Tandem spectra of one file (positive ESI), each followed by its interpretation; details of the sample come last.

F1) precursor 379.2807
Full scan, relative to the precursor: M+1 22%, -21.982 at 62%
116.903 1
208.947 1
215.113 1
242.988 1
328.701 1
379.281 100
The ion is C21H40NaO4+. This ion alone may not settle the call. Observed at 590 s. CE 40.

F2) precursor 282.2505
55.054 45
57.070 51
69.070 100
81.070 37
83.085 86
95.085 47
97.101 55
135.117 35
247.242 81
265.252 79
The ion is C18H33O2+. Likely class: Fatty Acyls. The selected precursor is its M+1 isotope peak. The spectrum may be mixed. Observed at 590 s. CE 40.

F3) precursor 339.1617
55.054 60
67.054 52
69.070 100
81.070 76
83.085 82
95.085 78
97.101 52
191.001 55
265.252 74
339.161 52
Candidate ion formulas, none certain: C18H27O4S+ (80% of fragment height); C19H20FN4O+ (80% of fragment height); C21H24ClN2+ (76% of fragment height). If C18H27O4S+: fragments: 97.101 C7H13+, 95.085 C7H11+, 83.085 C6H11+, 81.070 C6H9+, 69.070 C5H9+, 67.054 C5H7+, 55.054 C4H7+. The spectrum may be mixed. Observed at 590 s. CE 40.

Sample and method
Organism: Homo sapiens
Acquired on: Thermo Q Exactive HF-X Orbitrap
Sample metadata: material: monocytes (cultured cells); treatment: beta-glucan; method: reversed phase C18, positive mode; sample source: Cultured cells; chromatography: Reversed phase; ACQUITY UPLC BEH C18 (100 x 2.1mm,1.7um)
Project: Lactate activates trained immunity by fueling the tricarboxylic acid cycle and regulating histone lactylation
